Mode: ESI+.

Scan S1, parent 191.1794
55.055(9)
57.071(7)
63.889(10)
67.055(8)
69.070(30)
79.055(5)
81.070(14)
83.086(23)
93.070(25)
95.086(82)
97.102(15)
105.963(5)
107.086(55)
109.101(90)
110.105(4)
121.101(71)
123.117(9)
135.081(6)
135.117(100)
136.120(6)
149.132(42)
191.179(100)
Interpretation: Small ions: 149.132 C11H17+, 135.117 C10H15+, 123.117 C9H15+, 109.101 C8H13+, 107.086 C8H11+, 97.102 C7H13+, 95.086 C7H11+, 93.070 C7H9+, 83.086 C6H11+, 81.070 C6H9+, 69.070 C5H9+, 67.055 C5H7+, 57.071 C4H9+, 55.055 C4H7+. Formula: undetermined. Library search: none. It comes off at 277 s.

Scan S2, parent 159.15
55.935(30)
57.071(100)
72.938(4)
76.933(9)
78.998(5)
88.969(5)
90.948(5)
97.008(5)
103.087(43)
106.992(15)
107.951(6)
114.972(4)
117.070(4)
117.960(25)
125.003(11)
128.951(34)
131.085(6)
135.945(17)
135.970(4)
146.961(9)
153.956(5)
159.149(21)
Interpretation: Small ions: 103.087 C4H11N2O+, 57.071 C4H9+. Formula: undetermined. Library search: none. It comes off at 271 s.

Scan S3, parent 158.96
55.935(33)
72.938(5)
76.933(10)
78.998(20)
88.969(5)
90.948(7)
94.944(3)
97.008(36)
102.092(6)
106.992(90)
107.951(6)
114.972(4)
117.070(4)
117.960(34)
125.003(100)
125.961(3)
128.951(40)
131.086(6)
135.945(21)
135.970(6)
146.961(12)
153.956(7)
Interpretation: Probably not a sample metabolite as such: calcium adduct ion, CaC4H2NO2Na+. It comes off at 282 s.

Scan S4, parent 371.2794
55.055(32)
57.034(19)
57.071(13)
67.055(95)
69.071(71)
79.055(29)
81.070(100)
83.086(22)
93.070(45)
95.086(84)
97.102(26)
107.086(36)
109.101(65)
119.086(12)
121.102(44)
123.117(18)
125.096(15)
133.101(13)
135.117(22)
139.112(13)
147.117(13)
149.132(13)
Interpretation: Small ions: 149.132 C11H17+, 147.117 C11H15+, 135.117 C10H15+, 133.101 C10H13+, 123.117 C9H15+, 119.086 C9H11+, 109.101 C8H13+, 107.086 C8H11+, 97.102 C7H13+, 95.086 C7H11+, 93.070 C7H9+, 83.086 C6H11+, 81.070 C6H9+, 79.055 C6H7+, 69.071 C5H9+, 67.055 C5H7+, 57.071 C4H9+, 57.034 C3H5O+, 55.055 C4H7+. Formula: undetermined. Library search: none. It comes off at 279 s.

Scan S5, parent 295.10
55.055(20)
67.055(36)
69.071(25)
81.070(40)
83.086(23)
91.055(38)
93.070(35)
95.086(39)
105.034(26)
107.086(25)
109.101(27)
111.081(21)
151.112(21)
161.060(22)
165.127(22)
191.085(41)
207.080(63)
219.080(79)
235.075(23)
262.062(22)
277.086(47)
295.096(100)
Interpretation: Small ions: 109.101 C8H13+, 107.086 C8H11+, 95.086 C7H11+, 93.070 C7H9+, 91.055 C7H7+, 83.086 C6H11+, 81.070 C6H9+, 69.071 C5H9+, 67.055 C5H7+, 55.055 C4H7+. Often a marker: 91.055 (benzyl or tropylium); isomers are possible. Formula: undetermined. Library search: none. It comes off at 279 s.

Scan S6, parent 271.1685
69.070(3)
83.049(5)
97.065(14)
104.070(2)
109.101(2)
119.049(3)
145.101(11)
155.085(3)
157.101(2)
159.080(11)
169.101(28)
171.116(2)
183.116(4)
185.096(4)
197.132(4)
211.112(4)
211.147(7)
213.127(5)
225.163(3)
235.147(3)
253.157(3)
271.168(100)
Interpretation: Small ions: 157.101 C12H13+, 145.101 C11H13+, 109.101 C8H13+, 69.070 C5H9+. Formula: undetermined. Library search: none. It comes off at 273 s.

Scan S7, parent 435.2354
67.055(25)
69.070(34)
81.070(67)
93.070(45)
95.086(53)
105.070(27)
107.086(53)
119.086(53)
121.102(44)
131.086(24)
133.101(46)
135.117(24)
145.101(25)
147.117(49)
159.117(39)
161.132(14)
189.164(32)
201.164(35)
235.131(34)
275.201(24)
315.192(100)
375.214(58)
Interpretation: Small ions: 161.132 C12H17+, 159.117 C12H15+, 147.117 C11H15+, 145.101 C11H13+, 135.117 C10H15+, 133.101 C10H13+, 131.086 C10H11+, 119.086 C9H11+, 107.086 C8H11+, 105.070 C8H9+, 95.086 C7H11+, 93.070 C7H9+, 81.070 C6H9+, 69.070 C5H9+, 67.055 C5H7+. Formula: undetermined. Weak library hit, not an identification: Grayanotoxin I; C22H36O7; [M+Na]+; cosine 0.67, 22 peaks. It comes off at 282 s.

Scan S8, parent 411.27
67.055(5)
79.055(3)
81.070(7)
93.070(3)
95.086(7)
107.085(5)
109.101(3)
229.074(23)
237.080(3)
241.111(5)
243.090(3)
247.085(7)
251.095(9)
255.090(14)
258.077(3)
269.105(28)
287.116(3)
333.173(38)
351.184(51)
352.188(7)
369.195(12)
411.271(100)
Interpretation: Small ions: 109.101 C8H13+, 107.085 C8H11+, 95.086 C7H11+, 93.070 C7H9+, 81.070 C6H9+, 79.055 C6H7+, 67.055 C5H7+. Formula: undetermined. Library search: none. It comes off at 270 s.

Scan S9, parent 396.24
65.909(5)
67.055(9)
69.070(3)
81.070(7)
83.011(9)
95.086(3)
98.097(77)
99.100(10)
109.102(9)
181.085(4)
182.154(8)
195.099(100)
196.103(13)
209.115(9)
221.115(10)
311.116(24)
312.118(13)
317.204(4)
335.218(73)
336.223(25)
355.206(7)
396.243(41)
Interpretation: Small ions: 109.102 C8H13+, 98.097 C6H12N+, 81.070 C6H9+, 67.055 C5H7+. Formula: undetermined. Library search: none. It comes off at 271 s.

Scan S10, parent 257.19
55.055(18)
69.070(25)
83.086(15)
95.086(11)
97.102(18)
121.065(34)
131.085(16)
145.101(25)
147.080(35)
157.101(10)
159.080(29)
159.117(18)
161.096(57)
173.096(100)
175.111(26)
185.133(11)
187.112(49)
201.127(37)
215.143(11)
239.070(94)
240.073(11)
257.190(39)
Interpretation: Small ions: 159.117 C12H15+, 157.101 C12H13+, 145.101 C11H13+, 131.085 C10H11+, 97.102 C7H13+, 95.086 C7H11+, 83.086 C6H11+, 69.070 C5H9+, 55.055 C4H7+. Formula: undetermined. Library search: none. It comes off at 278 s.

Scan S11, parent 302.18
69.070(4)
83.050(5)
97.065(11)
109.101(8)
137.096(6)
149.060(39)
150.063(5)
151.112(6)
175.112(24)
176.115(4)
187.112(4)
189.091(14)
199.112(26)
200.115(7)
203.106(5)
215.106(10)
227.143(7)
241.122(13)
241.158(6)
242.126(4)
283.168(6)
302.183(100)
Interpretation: Small ions: 109.101 C8H13+, 69.070 C5H9+. Formula: undetermined. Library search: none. It comes off at 281 s.

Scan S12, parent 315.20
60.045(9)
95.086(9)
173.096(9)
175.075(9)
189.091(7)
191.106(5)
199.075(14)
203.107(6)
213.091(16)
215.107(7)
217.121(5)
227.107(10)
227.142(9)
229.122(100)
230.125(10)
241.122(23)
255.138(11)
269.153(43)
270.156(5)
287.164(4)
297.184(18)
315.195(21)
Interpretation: Small ions: 95.086 C7H11+, 60.045 C2H6NO+. Formula: undetermined. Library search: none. It comes off at 272 s.

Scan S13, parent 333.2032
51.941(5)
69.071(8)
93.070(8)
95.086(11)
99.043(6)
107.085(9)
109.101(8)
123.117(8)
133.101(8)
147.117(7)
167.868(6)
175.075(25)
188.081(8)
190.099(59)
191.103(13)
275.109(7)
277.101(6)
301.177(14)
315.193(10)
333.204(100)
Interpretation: Small ions: 147.117 C11H15+, 123.117 C9H15+, 109.101 C8H13+, 107.085 C8H11+, 95.086 C7H11+, 93.070 C7H9+, 69.071 C5H9+. Formula: undetermined. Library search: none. It comes off at 271 s.

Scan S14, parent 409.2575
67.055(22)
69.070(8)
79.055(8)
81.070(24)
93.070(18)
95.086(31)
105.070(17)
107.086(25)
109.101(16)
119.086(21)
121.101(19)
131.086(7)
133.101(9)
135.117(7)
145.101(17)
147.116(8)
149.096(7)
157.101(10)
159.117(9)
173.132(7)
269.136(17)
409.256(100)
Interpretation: Small ions: 159.117 C12H15+, 157.101 C12H13+, 145.101 C11H13+, 135.117 C10H15+, 133.101 C10H13+, 131.086 C10H11+, 119.086 C9H11+, 109.101 C8H13+, 107.086 C8H11+, 105.070 C8H9+, 95.086 C7H11+, 93.070 C7H9+, 81.070 C6H9+, 79.055 C6H7+, 69.070 C5H9+, 67.055 C5H7+. Formula: undetermined. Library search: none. It comes off at 282 s.

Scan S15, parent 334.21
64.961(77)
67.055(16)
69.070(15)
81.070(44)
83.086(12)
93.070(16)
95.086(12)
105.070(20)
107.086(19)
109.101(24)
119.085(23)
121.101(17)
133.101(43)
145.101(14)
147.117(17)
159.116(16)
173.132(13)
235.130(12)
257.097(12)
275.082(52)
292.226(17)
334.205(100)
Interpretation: Small ions: 147.117 C11H15+, 133.101 C10H13+, 119.085 C9H11+, 109.101 C8H13+, 107.086 C8H11+, 105.070 C8H9+, 95.086 C7H11+, 93.070 C7H9+, 83.086 C6H11+, 81.070 C6H9+, 69.070 C5H9+, 67.055 C5H7+. Formula: undetermined. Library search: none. It comes off at 280 s.

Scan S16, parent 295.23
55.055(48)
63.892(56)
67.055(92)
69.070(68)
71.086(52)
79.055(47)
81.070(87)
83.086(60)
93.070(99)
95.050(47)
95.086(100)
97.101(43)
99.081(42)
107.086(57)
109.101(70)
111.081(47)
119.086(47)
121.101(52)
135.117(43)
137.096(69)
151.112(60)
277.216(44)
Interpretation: Small ions: 95.086 C7H11+, 93.070 C7H9+, 83.086 C6H11+, 81.070 C6H9+, 79.055 C6H7+, 71.086 C5H11+, 69.070 C5H9+, 67.055 C5H7+, 55.055 C4H7+. Formula: undetermined. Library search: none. It comes off at 277 s.

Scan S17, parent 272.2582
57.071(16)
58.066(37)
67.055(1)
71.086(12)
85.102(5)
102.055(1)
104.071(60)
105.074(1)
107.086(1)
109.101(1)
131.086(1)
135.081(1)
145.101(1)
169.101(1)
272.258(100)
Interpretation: Small ions: 104.071 C4H10NO2+, 85.102 C6H13+, 71.086 C5H11+, 58.066 C3H8N+, 57.071 C4H9+. Formula: undetermined. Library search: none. It comes off at 270 s.

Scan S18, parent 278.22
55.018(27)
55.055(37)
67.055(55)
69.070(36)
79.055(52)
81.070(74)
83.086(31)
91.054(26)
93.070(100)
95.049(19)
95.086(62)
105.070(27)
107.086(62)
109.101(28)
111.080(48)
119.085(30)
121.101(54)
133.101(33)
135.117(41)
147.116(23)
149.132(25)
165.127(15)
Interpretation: Small ions: 109.101 C8H13+, 95.086 C7H11+, 83.086 C6H11+, 81.070 C6H9+, 69.070 C5H9+, 67.055 C5H7+, 55.055 C4H7+, 55.018 C3H3O+. Formula: undetermined. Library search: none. It comes off at 273 s.

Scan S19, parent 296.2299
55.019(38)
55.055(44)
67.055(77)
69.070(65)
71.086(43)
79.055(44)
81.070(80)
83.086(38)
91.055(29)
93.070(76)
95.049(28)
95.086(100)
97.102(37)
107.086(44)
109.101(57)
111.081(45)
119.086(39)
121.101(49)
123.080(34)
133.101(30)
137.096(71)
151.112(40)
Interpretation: Ion formula C18H31O3+; adduct and structure open. What was isolated is the M+1 isotope of that ion. It comes off at 276 s.

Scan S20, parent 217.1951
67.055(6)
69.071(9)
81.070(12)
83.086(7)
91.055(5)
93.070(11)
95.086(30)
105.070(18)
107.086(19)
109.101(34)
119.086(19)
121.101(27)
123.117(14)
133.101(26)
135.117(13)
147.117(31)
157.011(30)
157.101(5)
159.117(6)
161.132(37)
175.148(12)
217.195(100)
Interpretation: The ion at 109.101 would be the monomer if this is a proton-bound dimer. Small ions: 161.132 C12H17+, 159.117 C12H15+, 147.117 C11H15+, 135.117 C10H15+, 133.101 C10H13+, 123.117 C9H15+, 119.086 C9H11+, 109.101 C8H13+, 107.086 C8H11+, 105.070 C8H9+, 95.086 C7H11+, 93.070 C7H9+, 91.055 C7H7+, 83.086 C6H11+, 81.070 C6H9+, 69.071 C5H9+, 67.055 C5H7+. Formula: undetermined. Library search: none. It comes off at 277 s.

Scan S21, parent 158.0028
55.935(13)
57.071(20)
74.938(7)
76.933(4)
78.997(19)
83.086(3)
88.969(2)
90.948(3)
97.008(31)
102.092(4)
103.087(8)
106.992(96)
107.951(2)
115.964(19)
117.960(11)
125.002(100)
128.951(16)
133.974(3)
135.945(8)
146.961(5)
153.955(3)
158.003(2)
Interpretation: Formula: undetermined. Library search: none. It comes off at 271 s.

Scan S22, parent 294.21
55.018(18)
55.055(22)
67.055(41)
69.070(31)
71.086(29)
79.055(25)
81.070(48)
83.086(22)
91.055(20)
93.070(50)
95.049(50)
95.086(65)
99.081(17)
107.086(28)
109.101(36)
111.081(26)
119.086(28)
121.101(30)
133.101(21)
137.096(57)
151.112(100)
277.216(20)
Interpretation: Small ions: 93.070 C7H9+, 91.055 C7H7+, 83.086 C6H11+, 81.070 C6H9+, 79.055 C6H7+, 71.086 C5H11+, 69.070 C5H9+, 67.055 C5H7+, 55.055 C4H7+, 55.018 C3H3O+. Often a marker: 91.055 (benzyl or tropylium); isomers are possible. Formula: undetermined. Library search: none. It comes off at 272 s.

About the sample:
Species: Euphorbiaceae
Instrument: Q-Exactive Plus
Preparation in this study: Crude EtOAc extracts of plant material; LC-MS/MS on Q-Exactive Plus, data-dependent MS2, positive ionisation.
Extract: ethyl acetate
Method: Q-Exactive Plus, ddMS2, positive mode
Setting: New Caledonia
Material: plant crude extract
Study: New Caledonian Euphorbiaceae part2
Repository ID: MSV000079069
